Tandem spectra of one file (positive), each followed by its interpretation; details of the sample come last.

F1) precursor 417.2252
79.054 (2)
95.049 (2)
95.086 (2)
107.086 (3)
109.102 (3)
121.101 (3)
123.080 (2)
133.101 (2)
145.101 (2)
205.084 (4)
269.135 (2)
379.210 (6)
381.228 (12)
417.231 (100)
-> Formula candidates: C22H34NaO6+ (92% of fragment height). Low-mass fragments fit 145.101 C11H13+, 133.101 C10H13+, 123.080 C8H11O+, 121.101 C9H13+, 109.102 C8H13+, 107.086 C8H11+, 95.086 C7H11+, 95.049 C6H7O+, 79.054 C6H7+. Retention 8.2 min.

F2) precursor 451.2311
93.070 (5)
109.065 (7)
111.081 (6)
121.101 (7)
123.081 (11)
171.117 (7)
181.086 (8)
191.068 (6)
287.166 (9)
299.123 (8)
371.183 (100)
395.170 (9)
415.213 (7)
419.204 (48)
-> Neutral losses: CH4O to 419.204. Low-mass fragments fit 171.117 C13H15+, 123.081 C8H11O+, 121.101 C9H13+, 111.081 C7H11O+, 109.065 C7H9O+, 93.070 C7H9+. Retention 8.3 min.

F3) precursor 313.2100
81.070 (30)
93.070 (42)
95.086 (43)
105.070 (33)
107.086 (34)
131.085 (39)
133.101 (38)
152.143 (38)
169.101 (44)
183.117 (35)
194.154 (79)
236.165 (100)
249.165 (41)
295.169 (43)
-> Low-mass fragments fit 107.086 C8H11+, 105.070 C8H9+, 95.086 C7H11+, 93.070 C7H9+, 81.070 C6H9+. Retention 8.3 min.

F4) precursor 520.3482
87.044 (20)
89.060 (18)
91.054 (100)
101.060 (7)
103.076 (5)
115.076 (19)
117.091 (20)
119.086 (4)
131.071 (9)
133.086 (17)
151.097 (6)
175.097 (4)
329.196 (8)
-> Tentative composition C26H50NO9+. The call may need more than this one scan. Retention 8.3 min.
Peaks: 87.044 C4H7O2+ | 89.060 C4H9O2+ | 91.054 C7H7+ | 101.060 C5H9O2+ | 103.076 C5H11O2+ | 115.076 C6H11O2+ | 117.091 C6H13O2+ | 131.071 C6H11O3+ | 133.086 C6H13O3+ | 151.097 C6H15O4+ | 175.097 C8H15O4+ | 329.196 C17H29O6+ loss of C9H21NO3

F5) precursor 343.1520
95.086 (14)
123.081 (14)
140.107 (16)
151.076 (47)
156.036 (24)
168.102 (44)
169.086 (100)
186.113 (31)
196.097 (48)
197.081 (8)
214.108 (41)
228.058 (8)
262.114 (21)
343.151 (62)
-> Low-mass fragments fit 151.076 C9H11O2+, 140.107 C8H14NO+, 123.081 C8H11O+, 95.086 C7H11+. Retention 8.4 min.

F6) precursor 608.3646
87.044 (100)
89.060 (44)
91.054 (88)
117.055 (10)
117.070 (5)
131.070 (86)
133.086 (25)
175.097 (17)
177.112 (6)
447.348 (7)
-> Formula candidates: C29H54NO12+ (96% of fragment height). If right, neutral C29H50O12, [M+NH4]+. Under C29H54NO12+: peaks explained: 447.348 C28H47O4+, 177.112 C8H17O4+, 175.097 C8H15O4+, 133.086 C6H13O3+, 131.070 C6H11O3+, 117.070 C9H9+, 117.055 C5H9O3+, 91.054 C7H7+, 89.060 C4H9O2+, 87.044 C4H7O2+. Retention 8.5 min.

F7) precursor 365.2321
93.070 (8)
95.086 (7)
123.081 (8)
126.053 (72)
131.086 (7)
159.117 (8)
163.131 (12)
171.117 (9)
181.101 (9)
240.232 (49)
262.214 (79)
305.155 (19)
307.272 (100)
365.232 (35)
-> Low-mass fragments fit 171.117 C13H15+, 159.117 C12H15+, 131.086 C10H11+, 123.081 C8H11O+, 95.086 C7H11+, 93.070 C7H9+. Retention 8.6 min.

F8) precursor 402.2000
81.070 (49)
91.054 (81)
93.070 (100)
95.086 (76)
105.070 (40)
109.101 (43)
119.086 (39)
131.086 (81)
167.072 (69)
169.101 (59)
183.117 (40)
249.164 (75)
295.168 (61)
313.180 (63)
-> Low-mass fragments fit 169.101 C13H13+, 131.086 C10H11+, 119.086 C9H11+, 109.101 C8H13+, 105.070 C8H9+, 95.086 C7H11+, 93.070 C7H9+, 91.054 C7H7+, 81.070 C6H9+. Possible markers: 91.054 (benzyl or tropylium). Retention 8.6 min.

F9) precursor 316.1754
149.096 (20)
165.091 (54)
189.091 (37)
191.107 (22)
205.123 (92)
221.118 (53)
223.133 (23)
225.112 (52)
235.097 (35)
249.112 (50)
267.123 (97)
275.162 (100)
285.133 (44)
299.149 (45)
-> Likely formula C15H22O6 ([M+NH4]+, ion C15H26NO6+). Retention 8.6 min.
Peaks: 149.096 C10H13O+ loss of C5H13NO5 | 165.091 C10H13O2+ loss of C5H13NO4 | 189.091 C12H13O2+ loss of C3H13NO4 | 191.107 C12H15O2+ loss of C3H11NO4 | 205.123 C13H17O2+ loss of C2H9NO4 | 221.118 C13H17O3+ loss of C2H9NO3 | 223.133 C13H19O3+ loss of C2H7NO3 | 225.112 C12H17O4+ loss of C3H9NO2 | 235.097 C13H15O4+ loss of C2H11NO2 | 249.112 C14H17O4+ loss of CH9NO2 | 267.123 C14H19O5+ loss of CH7NO | 285.133 C14H21O6+ loss of CH5N | 299.149 C15H23O6+ loss of NH3

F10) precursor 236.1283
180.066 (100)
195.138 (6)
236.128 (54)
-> Likely formula C13H17NO3 ([M+H]+, ion C13H18NO3+). Retention 8.9 min.
Peaks: 180.066 C9H10NO3+ loss of C4H8 | 236.128 precursor

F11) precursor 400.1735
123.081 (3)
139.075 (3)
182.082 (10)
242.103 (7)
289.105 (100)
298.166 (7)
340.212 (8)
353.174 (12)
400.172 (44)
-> Formula candidates: C20H27NNaO6+ (83% of fragment height). Retention 9.0 min.

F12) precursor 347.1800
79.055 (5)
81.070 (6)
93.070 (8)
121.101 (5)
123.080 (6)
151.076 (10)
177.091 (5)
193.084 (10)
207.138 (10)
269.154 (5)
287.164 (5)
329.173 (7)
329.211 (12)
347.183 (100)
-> Low-mass fragments fit 151.076 C9H11O2+, 123.080 C8H11O+, 121.101 C9H13+, 93.070 C7H9+, 81.070 C6H9+, 79.055 C6H7+. Retention 9.0 min.

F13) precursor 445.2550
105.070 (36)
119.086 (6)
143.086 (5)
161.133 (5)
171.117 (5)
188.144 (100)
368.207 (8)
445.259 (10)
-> Tentative composition C21H42KO7+. Another ion of the same compound would help confirm this. Much of the strong signal is not assigned to this ion. Retention 9.1 min.

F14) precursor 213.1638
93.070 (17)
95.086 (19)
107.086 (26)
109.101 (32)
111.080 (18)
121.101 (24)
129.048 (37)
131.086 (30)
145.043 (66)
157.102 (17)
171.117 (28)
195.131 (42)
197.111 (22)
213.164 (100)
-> Tentative composition C16H21+. Retention 9.4 min.
Peaks: 93.070 C7H9+ loss of C9H12 | 95.086 C7H11+ loss of C9H10 | 107.086 C8H11+ loss of C8H10 | 109.101 C8H13+ loss of C8H8 | 121.101 C9H13+ loss of C7H8 | 131.086 C10H11+ loss of C6H10 | 157.102 C12H13+ loss of C4H8 | 171.117 C13H15+ loss of C3H6 | 213.164 precursor

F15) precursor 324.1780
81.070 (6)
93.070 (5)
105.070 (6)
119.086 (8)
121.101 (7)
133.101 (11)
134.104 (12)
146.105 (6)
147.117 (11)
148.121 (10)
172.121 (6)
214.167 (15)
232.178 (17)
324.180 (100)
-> Likely formula C15H27NO5 ([M+Na]+, ion C15H27NNaO5+). Another ion of the same compound would help confirm this. Retention 9.4 min.
Peaks: 81.070 C6H9+ | 93.070 C7H9+ | 105.070 C8H9+ | 119.086 C9H11+ | 121.101 C9H13+ | 133.101 C10H13+ loss of C5H14NNaO5 | 147.117 C11H15+ loss of C4H12NNaO5 | 324.180 precursor

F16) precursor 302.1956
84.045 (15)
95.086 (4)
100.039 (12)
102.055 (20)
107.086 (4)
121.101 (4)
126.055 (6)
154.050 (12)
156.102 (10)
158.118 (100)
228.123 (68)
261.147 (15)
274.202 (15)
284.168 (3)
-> Likely formula C15H27NO5 ([M+H]+, ion C15H28NO5+). Retention 9.5 min.
Peaks: 84.045 C4H6NO+ | 95.086 C7H11+ | 100.039 C4H6NO2+ | 102.055 C4H8NO2+ | 121.101 C9H13+ loss of C6H15NO5 | 126.055 C6H8NO2+ loss of C9H20O3 | 154.050 C7H8NO3+ loss of C8H20O2 | 156.102 C8H14NO2+ loss of C7H14O3 | 158.118 C8H16NO2+ loss of C7H12O3 | 228.123 C11H18NO4+ loss of C4H10O | 274.202 C14H28NO4+ loss of CO

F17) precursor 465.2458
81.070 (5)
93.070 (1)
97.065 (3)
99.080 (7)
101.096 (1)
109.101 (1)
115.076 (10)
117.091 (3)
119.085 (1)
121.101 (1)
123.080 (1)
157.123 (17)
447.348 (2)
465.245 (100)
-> Formula candidates: C23H38NaO8+ (90% of fragment height); C20H37N2O10+ (90% of fragment height). Low-mass fragments fit 157.123 C9H17O2+, 121.101 C9H13+, 119.085 C9H11+, 117.091 C6H13O2+, 115.076 C6H11O2+, 109.101 C8H13+, 101.096 C6H13O+, 99.080 C6H11O+, 97.065 C6H9O+, 93.070 C7H9+, 81.070 C6H9+. Retention 9.7 min.

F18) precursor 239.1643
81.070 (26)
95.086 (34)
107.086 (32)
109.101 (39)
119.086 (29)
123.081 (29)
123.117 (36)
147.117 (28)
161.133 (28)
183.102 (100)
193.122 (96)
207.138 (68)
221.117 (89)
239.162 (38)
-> Likely formula C14H22O3 ([M+H]+, ion C14H23O3+). Retention 9.8 min.
Chance of each structure for C14H22O3 [M+H]+: geranyl acetoacetate, CC(=O)CC(=O)OCC=C(C)CCC=C(C)C 15% | methyl 2-(2-hex-2-enyl-3-oxocyclopentyl)acetate, CCCC=CCC1C(=O)CCC1CC(=O)OC 7% | CCC=CCC1(C)C(=O)CCC1CC(=O)OC 6% | other 72%
Peaks: 81.070 C6H9+ loss of C8H14O3 | 95.086 C7H11+ loss of C7H12O3 | 107.086 C8H11+ loss of C6H12O3 | 109.101 C8H13+ loss of C6H10O3 | 119.086 C9H11+ loss of C5H12O3 | 123.081 C8H11O+ loss of C6H12O2 | 123.117 C9H15+ loss of C5H8O3 | 147.117 C11H15+ loss of C3H8O3 | 161.133 C12H17+ loss of C2H6O3 | 183.102 C10H15O3+ loss of C4H8 | 193.122 C12H17O2+ loss of C2H6O | 207.138 C13H19O2+ loss of CH4O | 239.162 precursor

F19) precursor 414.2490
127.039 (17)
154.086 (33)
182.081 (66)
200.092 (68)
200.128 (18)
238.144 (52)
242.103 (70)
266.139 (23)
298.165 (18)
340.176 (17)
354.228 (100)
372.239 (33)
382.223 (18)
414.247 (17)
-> Tentative composition C21H36NO7+. Retention 9.9 min.
Peaks: 127.039 C6H7O3+ | 154.086 C8H12NO2+ | 182.081 C9H12NO3+ | 200.092 C9H14NO4+ | 200.128 C10H18NO3+ | 238.144 C13H20NO3+ loss of C8H16O4 | 242.103 C11H16NO5+ loss of C10H20O2 | 266.139 C14H20NO4+ loss of C7H16O3 | 298.165 C15H24NO5+ loss of C6H12O2 | 340.176 C17H26NO6+ loss of C4H10O | 354.228 C19H32NO5+ loss of C2H4O2 | 372.239 C19H34NO6+ loss of C2H2O | 382.223 C20H32NO6+ loss of CH4O | 414.247 precursor

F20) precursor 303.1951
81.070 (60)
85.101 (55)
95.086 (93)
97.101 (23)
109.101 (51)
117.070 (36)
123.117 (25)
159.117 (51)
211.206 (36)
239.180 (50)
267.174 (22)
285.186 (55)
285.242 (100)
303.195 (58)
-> Tentative composition C19H27O3+. Another ion of the same compound would help confirm this. Retention 10.1 min.
Peaks: 81.070 C6H9+ | 85.101 C6H13+ | 95.086 C7H11+ | 97.101 C7H13+ | 109.101 C8H13+ loss of C11H14O3 | 117.070 C9H9+ loss of C10H18O3 | 123.117 C9H15+ loss of C10H12O3 | 159.117 C12H15+ loss of C7H12O3 | 239.180 C18H23+ loss of CH2O2 + H2O | 267.174 C19H23O+ loss of 2 H2O | 285.186 C19H25O2+ loss of H2O | 303.195 precursor

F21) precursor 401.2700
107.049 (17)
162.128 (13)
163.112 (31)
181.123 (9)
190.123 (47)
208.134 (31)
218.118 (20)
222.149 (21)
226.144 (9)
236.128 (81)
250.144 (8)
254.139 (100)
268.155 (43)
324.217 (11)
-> Low-mass fragments fit 163.112 C11H15O+, 162.128 C11H16N+, 107.049 C7H7O+. Retention 10.1 min.

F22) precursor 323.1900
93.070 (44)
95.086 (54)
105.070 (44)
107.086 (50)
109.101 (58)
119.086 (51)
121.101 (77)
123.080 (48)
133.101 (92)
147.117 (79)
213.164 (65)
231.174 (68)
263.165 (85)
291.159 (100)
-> Low-mass fragments fit 147.117 C11H15+, 133.101 C10H13+, 123.080 C8H11O+, 121.101 C9H13+, 119.086 C9H11+, 109.101 C8H13+, 107.086 C8H11+, 105.070 C8H9+, 95.086 C7H11+, 93.070 C7H9+. Retention 10.2 min.

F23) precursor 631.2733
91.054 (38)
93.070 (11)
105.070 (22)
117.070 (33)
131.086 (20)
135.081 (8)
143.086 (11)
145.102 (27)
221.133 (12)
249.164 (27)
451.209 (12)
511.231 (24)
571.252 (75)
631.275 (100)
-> Likely formula C31H44O12 ([M+Na]+, ion C31H44NaO12+). Retention 10.2 min.
Peaks: 91.054 C7H7+ | 93.070 C7H9+ | 105.070 C8H9+ | 117.070 C9H9+ | 131.086 C10H11+ | 135.081 C9H11O+ | 143.086 C11H11+ | 145.102 C11H13+ | 221.133 C17H17+ | 249.164 C19H21+ | 451.209 C25H32NaO6+ loss of C6H12O6 | 511.231 C27H36NaO8+ loss of C4H8O4 | 571.252 C29H40NaO10+ loss of C2H4O2 | 631.275 precursor

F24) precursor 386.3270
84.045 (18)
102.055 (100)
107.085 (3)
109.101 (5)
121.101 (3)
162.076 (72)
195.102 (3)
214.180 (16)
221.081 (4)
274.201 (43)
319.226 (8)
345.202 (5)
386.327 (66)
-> Tentative composition C22H44NO4+. Retention 10.2 min.
Peaks: 84.045 C4H6NO+ | 102.055 C4H8NO2+ | 109.101 C8H13+ | 162.076 C6H12NO4+ | 214.180 C12H24NO2+ loss of C10H20O2 | 274.201 C14H28NO4+ loss of C8H16 | 386.327 precursor

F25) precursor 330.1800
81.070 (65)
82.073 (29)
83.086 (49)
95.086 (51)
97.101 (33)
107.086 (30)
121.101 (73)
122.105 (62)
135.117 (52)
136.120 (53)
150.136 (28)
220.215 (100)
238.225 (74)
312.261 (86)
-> Low-mass fragments fit 135.117 C10H15+, 121.101 C9H13+, 107.086 C8H11+, 97.101 C7H13+, 95.086 C7H11+, 83.086 C6H11+, 81.070 C6H9+. Retention 10.2 min.

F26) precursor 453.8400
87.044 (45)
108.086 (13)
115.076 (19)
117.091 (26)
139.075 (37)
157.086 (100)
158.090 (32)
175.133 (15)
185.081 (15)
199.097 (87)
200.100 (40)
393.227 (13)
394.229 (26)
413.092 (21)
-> Low-mass fragments fit 157.086 C8H13O3+, 117.091 C6H13O2+, 115.076 C6H11O2+, 87.044 C4H7O2+. Retention 10.6 min.

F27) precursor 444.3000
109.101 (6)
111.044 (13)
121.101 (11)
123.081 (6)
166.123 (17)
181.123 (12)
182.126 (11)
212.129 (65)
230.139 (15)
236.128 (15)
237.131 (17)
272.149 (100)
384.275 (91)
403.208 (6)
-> Low-mass fragments fit 166.123 C10H16NO+, 123.081 C8H11O+, 121.101 C9H13+, 111.044 C6H7O2+, 109.101 C8H13+. Retention 10.6 min.

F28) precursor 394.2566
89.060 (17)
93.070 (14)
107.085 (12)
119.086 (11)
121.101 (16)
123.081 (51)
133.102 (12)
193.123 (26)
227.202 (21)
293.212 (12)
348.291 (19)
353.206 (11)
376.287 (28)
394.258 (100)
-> Likely formula C20H37NO5 ([M+Na]+, ion C20H37NNaO5+). Class: Carboxylic acids and derivatives. Another ion of the same compound would help confirm this. Retention 10.7 min.
Peaks: 93.070 C7H9+ | 107.085 C8H11+ | 119.086 C9H11+ | 121.101 C9H13+ | 123.081 C8H11O+ | 133.102 C10H13+ | 193.123 C12H17O2+ | 227.202 C14H27O2+ loss of C6H10NNaO3 | 293.212 C18H29O3+ loss of C2H8NNaO2 | 394.258 precursor

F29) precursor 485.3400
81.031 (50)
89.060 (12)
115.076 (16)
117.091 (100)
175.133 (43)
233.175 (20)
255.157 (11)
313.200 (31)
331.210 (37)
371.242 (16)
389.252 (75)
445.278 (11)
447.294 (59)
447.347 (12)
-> Low-mass fragments fit 117.091 C6H13O2+, 115.076 C6H11O2+, 89.060 C4H9O2+. Retention 10.7 min.

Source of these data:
Organism: Pseudo-nitzschia multiseries
Acquired on: Q-Exactive
Material: culture dissolved organic matter
Extract: filtered (DOM)
Data set: Pseudonitzschia Metabolomes
Keywords: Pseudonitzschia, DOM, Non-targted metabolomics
